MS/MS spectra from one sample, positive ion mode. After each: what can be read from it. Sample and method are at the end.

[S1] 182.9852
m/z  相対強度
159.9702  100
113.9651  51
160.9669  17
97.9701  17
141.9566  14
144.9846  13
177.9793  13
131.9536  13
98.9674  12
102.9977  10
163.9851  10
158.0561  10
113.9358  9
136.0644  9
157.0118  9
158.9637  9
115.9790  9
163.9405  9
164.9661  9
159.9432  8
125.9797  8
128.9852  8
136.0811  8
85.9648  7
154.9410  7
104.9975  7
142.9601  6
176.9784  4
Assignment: Likely inorganic or metal-containing ion. Estimated probability 0.65. Observed at 53 s.

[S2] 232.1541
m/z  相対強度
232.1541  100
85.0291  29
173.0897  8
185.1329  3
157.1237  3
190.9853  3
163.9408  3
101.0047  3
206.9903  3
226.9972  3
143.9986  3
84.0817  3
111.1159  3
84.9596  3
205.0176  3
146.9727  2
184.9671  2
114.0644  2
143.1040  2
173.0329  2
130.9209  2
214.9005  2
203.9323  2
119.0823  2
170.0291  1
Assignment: Best ion formula, uncertain: C11H22NO4+. Estimated probability 0.90. Observed at 62 s.
Peak assignments: 232.1541: C11H22NO4+ (precursor); 85.0291: C4H5O2+ (C7H17NO2 lost); 84.0817: C5H10N+ (C6H12O4 lost)

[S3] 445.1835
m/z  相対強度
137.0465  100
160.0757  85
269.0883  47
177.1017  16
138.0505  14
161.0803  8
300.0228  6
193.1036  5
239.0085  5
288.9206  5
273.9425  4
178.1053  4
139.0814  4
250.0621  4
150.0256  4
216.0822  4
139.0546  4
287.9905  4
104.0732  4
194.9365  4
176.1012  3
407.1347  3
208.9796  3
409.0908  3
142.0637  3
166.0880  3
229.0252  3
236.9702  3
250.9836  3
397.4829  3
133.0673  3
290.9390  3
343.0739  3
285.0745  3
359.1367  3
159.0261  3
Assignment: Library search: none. Formula: undetermined. Observed at 56 s.

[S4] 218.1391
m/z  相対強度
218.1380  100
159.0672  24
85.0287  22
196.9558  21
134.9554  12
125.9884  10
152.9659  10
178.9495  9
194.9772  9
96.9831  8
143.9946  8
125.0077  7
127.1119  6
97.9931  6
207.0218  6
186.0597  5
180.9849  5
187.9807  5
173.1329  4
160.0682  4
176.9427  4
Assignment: The ion is C10H20NO4+. A better scan would help confirm this. Observed at 51 s.

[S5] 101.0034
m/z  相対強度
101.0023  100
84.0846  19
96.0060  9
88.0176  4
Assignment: Best ion formula, uncertain: C2H6NaOS+. Possibly formed in the source. Observed at 61 s.

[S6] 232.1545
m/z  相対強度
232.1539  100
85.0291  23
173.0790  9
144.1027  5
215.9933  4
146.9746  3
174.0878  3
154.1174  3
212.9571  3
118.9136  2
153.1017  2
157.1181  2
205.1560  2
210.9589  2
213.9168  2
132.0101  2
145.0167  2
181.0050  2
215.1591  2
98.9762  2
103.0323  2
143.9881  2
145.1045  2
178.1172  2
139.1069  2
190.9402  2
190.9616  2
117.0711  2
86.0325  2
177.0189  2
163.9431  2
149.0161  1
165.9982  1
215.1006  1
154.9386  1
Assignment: The ion is C11H22NO4+. Observed at 63 s.

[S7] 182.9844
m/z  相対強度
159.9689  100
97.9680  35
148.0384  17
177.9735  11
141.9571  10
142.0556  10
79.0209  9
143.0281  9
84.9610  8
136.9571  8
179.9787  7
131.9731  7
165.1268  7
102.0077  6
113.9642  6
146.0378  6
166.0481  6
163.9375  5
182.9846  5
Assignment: Likely inorganic or metal-containing ion. Estimated probability 0.80. Observed at 51 s.

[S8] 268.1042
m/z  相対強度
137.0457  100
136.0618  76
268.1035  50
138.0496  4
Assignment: Likely Adenosine, Nc1ncnc2c1ncn2C1OC(CO)C(O)C1O (C10H13N5O4, [M+H]+). Likely class: Purine nucleosides. Estimated probability 0.80. Observed at 52 s.
Possible structures for C10H13N5O4 [M+H]+ (probability): 0.80 Adenosine, Nc1ncnc2c1ncn2C1OC(CO)C(O)C1O; 0.20 not listed
Peak assignments: 268.1035: C10H14N5O4+ (precursor); 137.0457: C5H5N4O+ (C5H9NO3 lost); 136.0618: C5H6N5+ protonated adenine

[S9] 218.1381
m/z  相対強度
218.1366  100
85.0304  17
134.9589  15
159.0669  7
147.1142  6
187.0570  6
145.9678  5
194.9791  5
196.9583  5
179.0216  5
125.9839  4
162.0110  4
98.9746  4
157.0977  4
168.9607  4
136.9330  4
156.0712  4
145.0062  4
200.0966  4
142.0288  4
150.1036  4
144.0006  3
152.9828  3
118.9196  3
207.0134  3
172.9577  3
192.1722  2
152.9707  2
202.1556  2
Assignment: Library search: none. Formula: undetermined. Fragments with one fitting formula: 157.0977 C7H13N2O2+. Observed at 49 s.

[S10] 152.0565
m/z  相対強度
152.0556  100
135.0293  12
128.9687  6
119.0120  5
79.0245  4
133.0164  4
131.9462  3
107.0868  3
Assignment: The ion is C5H6N5O+. A better scan would help confirm this. Observed at 57 s.

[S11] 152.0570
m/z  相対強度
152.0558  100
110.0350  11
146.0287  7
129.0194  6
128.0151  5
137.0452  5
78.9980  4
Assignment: Best ion formula, uncertain: C5H6N5O+. A better scan would help confirm this. Observed at 54 s.

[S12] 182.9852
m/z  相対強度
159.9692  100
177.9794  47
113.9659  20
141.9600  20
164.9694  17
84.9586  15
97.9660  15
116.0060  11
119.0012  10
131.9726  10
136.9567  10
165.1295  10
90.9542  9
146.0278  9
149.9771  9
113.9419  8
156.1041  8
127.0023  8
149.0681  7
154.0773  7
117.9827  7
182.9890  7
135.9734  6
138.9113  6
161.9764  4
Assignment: Likely inorganic or metal-containing ion. Estimated probability 0.65. Observed at 56 s.

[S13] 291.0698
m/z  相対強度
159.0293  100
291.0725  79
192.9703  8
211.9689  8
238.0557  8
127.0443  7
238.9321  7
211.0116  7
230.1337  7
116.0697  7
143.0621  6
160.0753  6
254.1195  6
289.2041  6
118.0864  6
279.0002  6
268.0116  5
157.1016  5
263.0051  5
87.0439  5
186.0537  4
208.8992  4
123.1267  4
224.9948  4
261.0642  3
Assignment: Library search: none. Formula: undetermined. Fragments with one fitting formula: 159.0293 C6H7O5+, 157.1016 C12H13+. Observed at 51 s.

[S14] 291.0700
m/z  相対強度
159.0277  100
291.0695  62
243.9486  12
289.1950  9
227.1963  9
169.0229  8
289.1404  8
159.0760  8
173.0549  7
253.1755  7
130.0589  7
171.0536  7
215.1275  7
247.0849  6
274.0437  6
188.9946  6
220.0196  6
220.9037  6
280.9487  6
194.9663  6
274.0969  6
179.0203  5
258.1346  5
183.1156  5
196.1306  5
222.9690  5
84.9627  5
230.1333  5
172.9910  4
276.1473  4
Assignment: Best ion formula, uncertain: C10H12N4NaO5+. Estimated probability 0.66. Observed at 52 s.
Possible structures for C10H12N4O5 [M+Na]+ (probability): 0.36 Inosine, O=c1nc[nH]c2c1ncn2C1OC(CO)C(O)C1O; 0.64 not listed
Peak assignments: 291.0695: C10H12N4NaO5+ (precursor); 274.0437: C10H9N3NaO5+ (NH3 lost); 171.0536: C8H8N2NaO+ (C2H4N2O4 lost); 169.0229: C4H6N2NaO4+ (C6H6N2O lost); 159.0760: C6H11N2O3+ (C4HN2NaO2 lost); 159.0277: C5H4N4NaO+ (C5H8O4 lost)

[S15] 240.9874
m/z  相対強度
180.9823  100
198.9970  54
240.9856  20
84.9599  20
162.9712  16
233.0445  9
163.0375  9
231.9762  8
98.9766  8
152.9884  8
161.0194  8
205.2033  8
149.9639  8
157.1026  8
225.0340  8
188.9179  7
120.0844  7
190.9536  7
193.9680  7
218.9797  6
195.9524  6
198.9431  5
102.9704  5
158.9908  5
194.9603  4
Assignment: Likely inorganic or metal-containing ion. Estimated probability 0.80. Observed at 57 s.

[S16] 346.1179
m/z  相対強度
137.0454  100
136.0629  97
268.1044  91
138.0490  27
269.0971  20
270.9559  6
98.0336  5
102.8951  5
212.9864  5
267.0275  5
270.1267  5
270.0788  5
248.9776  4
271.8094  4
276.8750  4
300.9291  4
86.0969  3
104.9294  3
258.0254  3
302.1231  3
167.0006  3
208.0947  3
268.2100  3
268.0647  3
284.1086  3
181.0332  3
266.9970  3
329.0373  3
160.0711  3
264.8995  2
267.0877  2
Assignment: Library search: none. Formula: undetermined. Observed at 59 s.

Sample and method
Organism or sample type: Mus musculus
MS platform: maXis
Study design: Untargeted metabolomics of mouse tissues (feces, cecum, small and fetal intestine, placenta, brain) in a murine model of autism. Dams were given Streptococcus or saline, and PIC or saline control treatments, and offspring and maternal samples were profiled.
Data set: CalTech murine model autism study
